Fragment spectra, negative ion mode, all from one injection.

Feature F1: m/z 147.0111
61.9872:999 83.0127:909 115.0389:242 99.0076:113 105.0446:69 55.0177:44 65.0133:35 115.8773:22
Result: By mass alone: 115.0389 C5H7O3-, 99.0076 C4H3O3-, 83.0127 C4H3O2-. Formula: undetermined. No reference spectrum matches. The spectrum may be mixed. Observed at 154 s. CE 35.

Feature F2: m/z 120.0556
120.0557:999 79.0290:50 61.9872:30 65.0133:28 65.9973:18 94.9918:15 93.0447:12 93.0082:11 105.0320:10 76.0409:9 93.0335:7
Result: Precursor loses HCN to 93.0447. By mass alone: 93.0447 C5H5N2-, 79.0290 C4H3N2-. Formula: undetermined. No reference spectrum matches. Observed at 154 s. CE 35.

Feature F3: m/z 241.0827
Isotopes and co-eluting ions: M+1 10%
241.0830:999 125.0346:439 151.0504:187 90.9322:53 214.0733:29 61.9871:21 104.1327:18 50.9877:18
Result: Tentative formulas, best first: C10H13N2O5- (score 0.87, explains 65%). If right, neutral C10H14N2O5, [M-H]-. If C10H13N2O5-: fragments: 151.0504 C7H7N2O2-, 125.0346 C5H5N2O2-. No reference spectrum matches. Observed at 169 s. CE 35.

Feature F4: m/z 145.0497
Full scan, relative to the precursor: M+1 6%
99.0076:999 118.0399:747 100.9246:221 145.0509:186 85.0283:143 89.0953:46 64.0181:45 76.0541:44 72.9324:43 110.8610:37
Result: Precursor loses C2H6O to 99.0076, C2H4O2 to 85.0283. By mass alone: 99.0076 C4H3O3-, 85.0283 C4H5O2-. Formula: undetermined. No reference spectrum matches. Observed at 150 s. CE 35.

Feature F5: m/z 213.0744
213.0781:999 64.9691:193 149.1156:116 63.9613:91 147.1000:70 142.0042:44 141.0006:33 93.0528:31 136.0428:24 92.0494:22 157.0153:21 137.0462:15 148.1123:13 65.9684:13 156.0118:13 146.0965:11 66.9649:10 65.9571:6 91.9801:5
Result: By mass alone: 146.0965 C10H12N-, 92.0494 C6H6N-. Formula: undetermined. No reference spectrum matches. The spectrum may be mixed. Observed at 152 s. CE 35.

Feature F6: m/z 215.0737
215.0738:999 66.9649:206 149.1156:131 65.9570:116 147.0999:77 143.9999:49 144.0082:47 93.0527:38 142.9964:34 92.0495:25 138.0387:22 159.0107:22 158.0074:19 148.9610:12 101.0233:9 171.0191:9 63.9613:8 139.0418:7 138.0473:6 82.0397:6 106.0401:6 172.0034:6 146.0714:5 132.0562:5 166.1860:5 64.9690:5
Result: Precursor loses C4H8 to 159.0107. Formula: undetermined. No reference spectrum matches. Observed at 155 s. CE 35.

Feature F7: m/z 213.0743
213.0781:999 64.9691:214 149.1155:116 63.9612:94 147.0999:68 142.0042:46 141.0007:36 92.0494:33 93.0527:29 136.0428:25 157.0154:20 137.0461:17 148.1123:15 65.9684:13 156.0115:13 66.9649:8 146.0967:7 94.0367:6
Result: By mass alone: 92.0494 C6H6N-. Formula: undetermined. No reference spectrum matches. The spectrum may be mixed. Observed at 182 s. CE 35.

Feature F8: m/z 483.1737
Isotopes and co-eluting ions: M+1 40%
241.0830:999 61.9871:72 125.0347:60[C5H5N2O2-] 59.0572:49 413.3618:47 113.9809:44
Result: Tentative composition C20H27N4O10-. Another ion of the same compound would help confirm this. Observed at 175 s. CE 35.

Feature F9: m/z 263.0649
124.0005:999[C3H3NNaO3-] 81.9898:682[CHNNaO2-] 126.0551:657[C6H8NO2-] 190.0480:428 203.0435:422[C10H7N2O3- (loss of H5NaO2)] 222.9147:363 233.0544:348 136.0007:267[C4H3NNaO3-] 125.0235:267[C6H5O3-] 162.0165:225[C6H5NNaO3-] 109.9848:216[C2HNNaO3-] 82.0651:210[C5H8N-] 94.0286:207[C5H4NO-] 156.9424:205 191.0434:168 106.0651:166[C7H8N-] 263.0649:165[C10H12N2NaO5- (precursor)] 125.0348:165[C5H5N2O2-] 97.0284:141[C5H5O2-] 220.0591:140 168.0659:124[C8H10NO3- (loss of C2H2NNaO2)] 138.0553:108[C7H8NO2-] 140.0708:107[C7H10NO2-] 124.0757:102[C7H10NO-] 74.9927:95 205.0591:89[C10H9N2O3- (loss of H3NaO2)] 139.9955:86[C3H3NNaO4-] 155.0342:83[C7H7O4-]
Result: [M+Na-2H]- of C10H14N2O5; a weak lead is Thymidine, Cc1cn(C2CC(O)C(CO)O2)c(=O)[nH]c1=O or something close to it. Another ion of the same compound would help confirm this. Observed at 177 s. CE 35.

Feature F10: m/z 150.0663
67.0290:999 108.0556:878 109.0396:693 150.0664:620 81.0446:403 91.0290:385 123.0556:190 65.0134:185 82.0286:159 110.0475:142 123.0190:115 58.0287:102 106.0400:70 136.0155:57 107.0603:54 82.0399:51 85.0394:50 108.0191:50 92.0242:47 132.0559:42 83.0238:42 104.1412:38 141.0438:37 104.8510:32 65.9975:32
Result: Precursor loses C2H2O to 108.0556. Tentative formulas, best first: C7H8N3O- (score 0.73, explains 93%). If right, neutral C7H9N3O, [M-H]-. If C7H8N3O-: fragment formulas: 132.0559 C7H6N3-, 123.0556 C6H7N2O-, 109.0396 C5H5N2O-, 108.0556 C5H6N3-, 108.0191 C4H2N3O-, 107.0603 C6H7N2-, 106.0400 C5H4N3-, 92.0242 C4H2N3-, 91.0290 C5H3N2-, 85.0394 C3H5N2O-, 83.0238 C3H3N2O-, 82.0399 C3H4N3-, 82.0286 C4H4NO-, 81.0446 C4H5N2-, 67.0290 C3H3N2-, 65.0134 C3HN2-, 58.0287 C2H4NO-. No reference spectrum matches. Observed at 153 s. CE 35.

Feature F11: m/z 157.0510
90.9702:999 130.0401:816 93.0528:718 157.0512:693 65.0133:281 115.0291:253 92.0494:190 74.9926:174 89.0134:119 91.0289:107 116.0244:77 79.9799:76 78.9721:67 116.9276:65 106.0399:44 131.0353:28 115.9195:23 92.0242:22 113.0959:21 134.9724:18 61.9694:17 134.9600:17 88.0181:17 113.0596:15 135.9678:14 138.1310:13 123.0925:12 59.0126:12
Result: Tentative composition C8H5N4-. Another ion of the same compound would help confirm this. The spectrum may be mixed. Observed at 157 s. CE 35.

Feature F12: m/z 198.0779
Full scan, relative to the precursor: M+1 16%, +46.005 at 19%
171.0669:999[C9H7N4- (loss of HCN)] 198.0782:565[C10H8N5- (precursor)] 157.0513:418[C8H5N4- (loss of C2H3N)] 156.0560:341[C9H6N3- (loss of CH2N2)] 65.0133:296[C3HN2-] 130.0402:203[C7H4N3- (loss of C3H4N2)] 144.0559:202[C8H6N3- (loss of C2H2N2)] 105.0448:190[C6H5N2- (loss of C4H3N3)] 132.0557:142[C7H6N3- (loss of C3H2N2)] 158.0594:133[C8H6N4-•] 129.0450:111[C8H5N2- (loss of C2H3N3)] 106.0399:86[C5H4N3- (loss of C5H4N2)] 78.9164:73 116.0241:72 141.0008:70 133.0600:64 85.9282:59 145.9602:59
Result: Tentative composition C10H8N5-. Observed at 176 s. CE 35.

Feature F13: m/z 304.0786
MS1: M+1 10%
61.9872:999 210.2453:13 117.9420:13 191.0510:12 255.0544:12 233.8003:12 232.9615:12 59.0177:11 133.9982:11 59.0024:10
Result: Tentative formulas, best first: C11H18N3O3S2- (score 0.10, explains 67%). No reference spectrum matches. Observed at 167 s. CE 35.

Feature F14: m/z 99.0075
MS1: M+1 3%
99.0076:999[C4H3O3- (precursor)] 55.0177:331[C3H3O- (loss of CO2)] 71.0127:158[C3H3O2- (loss of CO)] 82.9529:43 56.0435:24 86.1108:24 85.8958:23
Result: Likely formula C4H4O3 ([M-H]-, ion C4H3O3-). Observed at 154 s. CE 35.
Possible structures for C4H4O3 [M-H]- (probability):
- Succinic anhydride, O=C1CCC(=O)O1 (0.30)
- 3-acetyloxiran-2-one, CC(=O)C1OC1=O (0.03)
- something else (0.67)

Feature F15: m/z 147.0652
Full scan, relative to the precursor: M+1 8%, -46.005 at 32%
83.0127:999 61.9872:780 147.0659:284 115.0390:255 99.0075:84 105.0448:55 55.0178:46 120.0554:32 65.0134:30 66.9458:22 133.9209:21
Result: Precursor loses CH4O to 115.0390. By mass alone: 115.0390 C5H7O3-, 105.0448 C6H5N2-. Formula: undetermined. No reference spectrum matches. Observed at 162 s. CE 35.

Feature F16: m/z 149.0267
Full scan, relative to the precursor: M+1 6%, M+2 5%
149.0269:999[C5H9O3S- (precursor)] 101.0231:283[C4H5O3- (loss of CH4S)] 57.0334:69[C3H5O- (loss of C2H4O2S)] 75.0324:42 83.0616:42 87.9327:42 67.0712:39 83.9106:38
Result: Tentatively 2-hydroxy-4-(methylthio)butanoate, CSCCC(O)C(=O)O (C5H10O3S, [M-H]-). Observed at 178 s. CE 35.
Possible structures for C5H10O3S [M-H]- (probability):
- 2-hydroxy-4-(methylthio)butanoate, CSCCC(O)C(=O)O (0.56)
- something else (0.44)

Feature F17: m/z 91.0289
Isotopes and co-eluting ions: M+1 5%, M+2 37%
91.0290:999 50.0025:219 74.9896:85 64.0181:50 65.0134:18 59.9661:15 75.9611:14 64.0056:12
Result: Precursor loses HCN to 64.0181. By mass alone: 64.0181 C4H2N-. Formula: undetermined. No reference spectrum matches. Observed at 180 s. CE 35.

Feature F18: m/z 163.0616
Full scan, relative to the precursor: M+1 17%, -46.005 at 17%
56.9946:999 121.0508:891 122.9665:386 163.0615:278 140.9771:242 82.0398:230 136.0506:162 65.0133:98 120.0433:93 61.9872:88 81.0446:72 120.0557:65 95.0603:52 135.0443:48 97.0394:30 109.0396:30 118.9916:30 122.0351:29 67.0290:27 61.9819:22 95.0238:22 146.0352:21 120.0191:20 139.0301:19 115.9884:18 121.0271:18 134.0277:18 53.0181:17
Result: Tentative composition C7H7N4O-. Another ion of the same compound would help confirm this. Observed at 176 s. CE 35.

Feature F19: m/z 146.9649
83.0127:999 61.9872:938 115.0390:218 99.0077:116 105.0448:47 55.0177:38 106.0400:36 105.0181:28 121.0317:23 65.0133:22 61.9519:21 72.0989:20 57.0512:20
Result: Formula: undetermined. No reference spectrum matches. The spectrum may be mixed. Observed at 152 s. CE 35.

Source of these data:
MS platform: Q Exactive
Study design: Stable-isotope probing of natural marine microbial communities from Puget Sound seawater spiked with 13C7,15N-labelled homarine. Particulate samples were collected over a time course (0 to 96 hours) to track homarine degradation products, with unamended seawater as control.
Material: standard mix of compounds in water
Run type: standard
Method: HILIC negative mode DDA
Sample: sample source: Standards; chromatography: HILIC; SeQuant ZIC- pHILIC (150 x 2.1mm,5um)
Data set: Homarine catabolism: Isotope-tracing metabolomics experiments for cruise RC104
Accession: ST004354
